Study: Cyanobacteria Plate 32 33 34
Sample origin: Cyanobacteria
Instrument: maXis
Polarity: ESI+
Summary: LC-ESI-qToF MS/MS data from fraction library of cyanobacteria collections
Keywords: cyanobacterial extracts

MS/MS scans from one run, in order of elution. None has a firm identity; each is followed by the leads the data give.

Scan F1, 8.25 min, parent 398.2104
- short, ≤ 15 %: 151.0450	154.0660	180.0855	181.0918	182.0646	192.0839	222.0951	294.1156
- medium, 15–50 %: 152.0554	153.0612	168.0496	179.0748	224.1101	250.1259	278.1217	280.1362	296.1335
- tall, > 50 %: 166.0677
Unassigned.

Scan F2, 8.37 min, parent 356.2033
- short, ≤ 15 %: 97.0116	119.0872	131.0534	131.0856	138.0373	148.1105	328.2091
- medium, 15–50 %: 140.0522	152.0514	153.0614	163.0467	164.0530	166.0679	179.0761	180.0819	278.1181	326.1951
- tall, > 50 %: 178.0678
Mass differences fit CO to 328.2091. Fragments with one fitting formula: 131.0856 C10H11+. Formula candidates: C22H30NOS+, score 0.17.

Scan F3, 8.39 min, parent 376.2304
- short, ≤ 15 %: 97.0115 [C5H5S+]	105.0698 [C8H9+]	107.0840	152.0527	153.0629	166.0684	168.0479	178.0684	232.1168 [C14H18NS+]	324.1756	342.1888 [C21H28NOS+]	343.1937	344.2041 [C21H30NOS+]	356.2015	359.2220
- medium, 15–50 %: 358.2212 [C22H32NOS+]	374.2146
- tall, > 50 %: 376.2313 [C22H34NO2S+ precursor]
Ion formula probably C22H34NO2S+. (p = 0.56)

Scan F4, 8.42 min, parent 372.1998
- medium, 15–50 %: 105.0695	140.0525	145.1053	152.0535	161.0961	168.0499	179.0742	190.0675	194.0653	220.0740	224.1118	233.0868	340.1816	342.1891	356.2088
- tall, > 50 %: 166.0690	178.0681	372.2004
Mass differences fit CH2O to 342.1891. Fragments with one fitting formula: 105.0695 C8H9+.

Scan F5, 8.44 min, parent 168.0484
- short, ≤ 15 %: 122.0051 [C6H4NS+]	124.0209 [C6H6NS+]	124.0866	125.0285 [C6H7NS+•]	126.0006 [C5H4NOS+]	127.0072	152.0202
- medium, 15–50 %: 153.0242 [C7H7NOS+•]
- tall, > 50 %: 168.0476
Ion C8H10NOS+, likely [M+H]+ of C8H9NOS; structure open. (p = 0.75).
Possible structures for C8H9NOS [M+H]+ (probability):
  17% 2-(2-methylcyclopropyl)-1,3-thiazole-5-carbaldehyde, CC1CC1c1ncc(C=O)s1
  4% 2-(2-methylcyclopropyl)-1,3-thiazole-4-carbaldehyde, CC1CC1c1nc(C=O)cs1
  3% 2-(cyclopropylmethyl)-1,3-thiazole-5-carbaldehyde, O=Cc1cnc(CC2CC2)s1
  76% something else

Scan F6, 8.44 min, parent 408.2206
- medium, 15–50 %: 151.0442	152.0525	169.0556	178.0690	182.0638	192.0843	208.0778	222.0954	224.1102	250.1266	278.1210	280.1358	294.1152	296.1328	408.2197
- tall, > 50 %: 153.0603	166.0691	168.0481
Formula candidates: C22H34NO4S+, score 0.83. The first would be C22H33NO4S as [M+H]+. Assuming C22H34NO4S+: main product ions: 296.1328 C15H22NO3S+, 294.1152 C15H20NO3S+, 280.1358 C15H22NO2S+, 278.1210 C15H20NO2S+, 250.1266 C14H20NOS+, 222.0954 C12H16NOS+, 192.0843 C11H14NS+, 182.0638 C9H12NOS+.

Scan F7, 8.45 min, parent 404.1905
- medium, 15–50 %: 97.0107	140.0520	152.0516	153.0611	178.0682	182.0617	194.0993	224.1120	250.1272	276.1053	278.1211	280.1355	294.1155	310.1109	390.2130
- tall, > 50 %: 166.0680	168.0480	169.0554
Formula candidates: C22H30NO4S+, score 0.16.

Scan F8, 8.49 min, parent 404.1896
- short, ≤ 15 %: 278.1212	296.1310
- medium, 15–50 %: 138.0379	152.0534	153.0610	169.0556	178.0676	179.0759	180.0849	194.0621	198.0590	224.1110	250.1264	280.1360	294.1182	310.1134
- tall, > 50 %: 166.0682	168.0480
Formula candidates: C22H30NO4S+, score 0.55. The first would be C22H29NO4S as [M+H]+. Assuming C22H30NO4S+: fragments: 296.1310 C15H22NO3S+, 280.1360 C15H22NO2S+, 278.1212 C15H20NO2S+, 250.1264 C14H20NOS+, 198.0590 C9H12NO2S+, 194.0621 C10H12NOS+.

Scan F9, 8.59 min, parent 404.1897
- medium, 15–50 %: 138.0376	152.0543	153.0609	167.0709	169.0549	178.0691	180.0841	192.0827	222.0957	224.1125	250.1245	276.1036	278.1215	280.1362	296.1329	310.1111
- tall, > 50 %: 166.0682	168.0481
Formula candidates: C22H30NO4S+, score 0.68. The first would be C22H29NO4S as [M+H]+. Assuming C22H30NO4S+: fragments: 310.1111 C15H20NO4S+, 296.1329 C15H22NO3S+, 280.1362 C15H22NO2S+, 278.1215 C15H20NO2S+, 276.1036 C15H18NO2S+, 250.1245 C14H20NOS+, 222.0957 C12H16NOS+, 192.0827 C11H14NS+.

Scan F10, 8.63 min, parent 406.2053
- medium, 15–50 %: 138.0376	140.0531	152.0523	153.0605	167.0721	178.0692	182.0636 [C9H12NOS+]	222.0963	224.1105	250.1279	278.1204 [C15H20NO2S+]	280.1367 [C15H22NO2S+]	294.1162 [C15H20NO3S+]	296.1315 [C15H22NO3S+]	310.1124 [C15H20NO4S+]
- tall, > 50 %: 166.0692	168.0483	169.0550 [C8H11NOS+•]
Ion C22H32NO4S+, likely [M+H]+ of C22H31NO4S; structure open. (p = 0.75)

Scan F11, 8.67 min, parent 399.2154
- short, ≤ 15 %: 138.0360	179.0762 [C10H13NS+•]	181.0942	195.1063 [C11H17NS+•]	276.1046	294.1165	296.1311	374.2142
- medium, 15–50 %: 152.0536	153.0616	167.0728	168.0476	180.0838	224.1113	250.1275	278.1221 [C15H20NO2S+]	280.1366 [C15H22NO2S+]
- tall, > 50 %: 166.0692
Ion formula probably C20H35N2O2S2+. (p = 0.56)

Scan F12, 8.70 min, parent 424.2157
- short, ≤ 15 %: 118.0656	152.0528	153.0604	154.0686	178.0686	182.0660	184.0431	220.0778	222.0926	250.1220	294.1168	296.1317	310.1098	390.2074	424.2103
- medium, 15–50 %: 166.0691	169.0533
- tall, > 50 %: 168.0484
Formula candidates: C22H34NO5S+, score 0.54. The first would be C22H33NO5S as [M+H]+. Assuming C22H34NO5S+: fragment formulas: 310.1098 C15H20NO4S+, 296.1317 C15H22NO3S+, 294.1168 C15H20NO3S+, 222.0926 C15H12NO+, 220.0778 C12H14NOS+, 184.0431 C8H10NO2S+, 118.0656 C8H8N+.

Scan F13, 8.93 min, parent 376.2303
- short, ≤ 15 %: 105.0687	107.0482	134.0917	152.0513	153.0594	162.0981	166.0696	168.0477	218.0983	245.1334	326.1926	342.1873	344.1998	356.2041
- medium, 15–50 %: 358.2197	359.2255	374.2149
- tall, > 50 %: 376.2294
Mass differences fit H2O to 358.2197.

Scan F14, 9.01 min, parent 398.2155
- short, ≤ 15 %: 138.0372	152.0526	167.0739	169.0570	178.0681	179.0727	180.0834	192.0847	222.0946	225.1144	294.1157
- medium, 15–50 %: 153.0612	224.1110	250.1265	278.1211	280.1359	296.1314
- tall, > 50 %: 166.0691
Formula candidates: C24H32NO2S+, score 0.23.

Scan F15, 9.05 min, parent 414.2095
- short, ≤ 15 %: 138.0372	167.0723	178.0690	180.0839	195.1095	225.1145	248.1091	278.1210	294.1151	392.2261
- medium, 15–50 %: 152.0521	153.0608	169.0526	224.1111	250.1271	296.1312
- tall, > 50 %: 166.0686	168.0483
Formula candidates: C24H32NO3S+, score 0.49.

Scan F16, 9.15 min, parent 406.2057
- short, ≤ 15 %: 406.2029 [C22H32NO4S+ precursor]
- medium, 15–50 %: 138.0375	140.0522	152.0524	153.0607	167.0707	169.0560 [C8H11NOS+•]	178.0678	180.0845	192.0856	224.1114	250.1278	278.1206 [C15H20NO2S+]	296.1310 [C15H22NO3S+]	310.1134	374.2148
- tall, > 50 %: 166.0691	168.0481
Ion C22H32NO4S+, likely [M+H]+ of C22H31NO4S; structure open. (p = 0.75)

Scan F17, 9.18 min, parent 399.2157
- short, ≤ 15 %: 151.0439 [C8H9NS+•]	169.0576	178.0689	392.2239
- medium, 15–50 %: 140.0532	152.0530	153.0607	168.0480	180.0833	181.0928 [C10H15NS+•]	224.1111	250.1261 [C14H20NOS+]	276.1051	278.1225	280.1372 [C15H22NO2S+]	294.1150	296.1318
- tall, > 50 %: 166.0691
Ion formula probably C20H35N2O2S2+. (p = 0.56)

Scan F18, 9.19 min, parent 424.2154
- short, ≤ 15 %: 140.0541	180.0476 [C9H10NOS+]	194.1026 [C7H16NO5+]	220.0792 [C12H14NOS+]	224.1129	238.0877	250.1286	296.1304 [C15H22NO3S+]	388.2040	390.2134	424.2147 [C22H34NO5S+ precursor]
- medium, 15–50 %: 152.0551	153.0604	166.0692	169.0537	178.0690	294.1112
- tall, > 50 %: 168.0473
Ion formula probably C22H34NO5S+. This ion alone may not settle the call. (p = 0.65)

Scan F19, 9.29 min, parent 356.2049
- short, ≤ 15 %: 97.0117 [C5H5S+]	129.0695 [C10H9+]	150.0382 [C8H8NS+]	166.0695	173.1320 [C13H17+]	204.0847 [C12H14NS+]	206.0993 [C12H16NS+]	230.0998 [C14H16NS+]	244.1169 [C15H18NS+]	284.1469 [C18H22NS+]
- medium, 15–50 %: 164.0540	178.0684	179.0766 [C10H13NS+•]	218.1004 [C13H16NS+]	258.1318 [C16H20NS+]	327.1965
- tall, > 50 %: 152.0535	326.1946 [C21H28NS+]
Ion formula probably C22H30NOS+. Possibly formed in the source. (p = 0.55)

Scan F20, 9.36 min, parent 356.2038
- short, ≤ 15 %: 97.0105 [C5H5S+]	118.0645 [C8H8N+]	131.0864 [C10H11+]	150.0349	153.0606	166.0683	173.1326 [C13H17+]	218.1008 [C13H16NS+]	230.1008 [C14H16NS+]	244.1171	272.1479 [C17H22NS+]	327.1982
- medium, 15–50 %: 152.0536	164.0536 [C9H10NS+]	178.0684	179.0763 [C10H13NS+•]	258.1313 [C16H20NS+]
- tall, > 50 %: 326.1945 [C21H28NS+]
Ion formula probably C22H30NOS+. Possibly formed in the source. (p = 0.50)

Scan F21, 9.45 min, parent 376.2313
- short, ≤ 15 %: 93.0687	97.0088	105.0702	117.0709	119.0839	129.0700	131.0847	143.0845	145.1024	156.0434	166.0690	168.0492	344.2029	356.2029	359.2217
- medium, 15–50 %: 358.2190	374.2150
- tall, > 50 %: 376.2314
Mass differences fit H2O to 358.2190, CH4O to 344.2029. Fragments with one fitting formula: 129.0700 C10H9+, 117.0709 C9H9+, 105.0702 C8H9+.

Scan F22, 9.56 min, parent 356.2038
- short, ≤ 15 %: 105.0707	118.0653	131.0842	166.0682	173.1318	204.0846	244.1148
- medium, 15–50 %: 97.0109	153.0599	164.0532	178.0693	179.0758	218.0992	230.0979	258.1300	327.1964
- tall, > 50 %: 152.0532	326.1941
Mass differences fit CH2O to 326.1941. Formula candidates: C22H30NOS+, score 0.75. The first would be C22H29NOS as [M+H]+. Assuming C22H30NOS+: main product ions: 326.1941 C21H28NS+, 258.1300 C16H20NS+, 244.1148 C15H18NS+, 218.0992 C13H16NS+, 204.0846 C12H14NS+, 173.1318 C13H17+, 164.0532 C9H10NS+, 118.0653 C8H8N+, 105.0707 C8H9+, 97.0109 C5H5S+.

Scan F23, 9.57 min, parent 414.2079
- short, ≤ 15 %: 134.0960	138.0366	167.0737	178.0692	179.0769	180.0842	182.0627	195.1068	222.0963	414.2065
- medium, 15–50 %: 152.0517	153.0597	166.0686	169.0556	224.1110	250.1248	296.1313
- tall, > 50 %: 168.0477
Fragments with one fitting formula: 134.0960 C9H12N+.

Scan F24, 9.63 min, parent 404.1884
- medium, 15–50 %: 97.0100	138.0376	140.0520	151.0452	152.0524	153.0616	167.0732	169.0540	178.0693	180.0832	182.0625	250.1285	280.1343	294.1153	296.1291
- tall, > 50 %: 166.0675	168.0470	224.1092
Formula candidates: C22H30NO4S+, score 0.21.

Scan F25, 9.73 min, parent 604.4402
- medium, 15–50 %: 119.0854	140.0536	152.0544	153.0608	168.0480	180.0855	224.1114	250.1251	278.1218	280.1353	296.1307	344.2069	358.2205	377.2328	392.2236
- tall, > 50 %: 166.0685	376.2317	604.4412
Fragments with one fitting formula: 119.0854 C9H11+.
